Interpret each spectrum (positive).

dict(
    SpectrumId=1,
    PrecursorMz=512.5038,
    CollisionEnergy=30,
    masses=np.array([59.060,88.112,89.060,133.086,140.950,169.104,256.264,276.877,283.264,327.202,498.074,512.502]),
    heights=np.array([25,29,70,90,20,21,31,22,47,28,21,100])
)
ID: By mass alone: 89.060 C4H9O2+, 88.112 C5H14N+, 59.060 C2H7N2+. Commonly read as 89.060 (polyethylene glycol unit), though other structures fit. The spectrum may be mixed. RT 16.9 min.

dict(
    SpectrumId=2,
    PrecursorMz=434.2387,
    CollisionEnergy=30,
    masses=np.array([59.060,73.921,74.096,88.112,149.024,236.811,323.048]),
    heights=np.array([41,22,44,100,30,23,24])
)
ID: By mass alone: 88.112 C5H14N+, 74.096 C4H12N+, 59.060 C2H7N2+. The spectrum may be mixed. RT 17.1 min.

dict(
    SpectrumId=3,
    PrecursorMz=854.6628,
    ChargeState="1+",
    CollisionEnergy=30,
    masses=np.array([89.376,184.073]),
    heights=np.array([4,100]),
    assignment=["","C5H15NO4P+"]
)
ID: Best ion formula, uncertain: C49H93NO8P+. Class: Glycerophospholipids. This scan alone may not settle the call. Confidence 0.84. RT 16.7 min.

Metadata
Organism: Caenorhabditis elegans
Instrument: Thermo Orbitrap ID-X Tribrid
This injection: time: day 1 adult; method: positive mode lipidomics, C18; genotype: osm-8(dr170) ptr-23(dr180) double mutant; medium: NGM plates with OP50, 51 mM NaCl; material: whole worms (day 1 adults); sample source: C.Elegans tissue
Project: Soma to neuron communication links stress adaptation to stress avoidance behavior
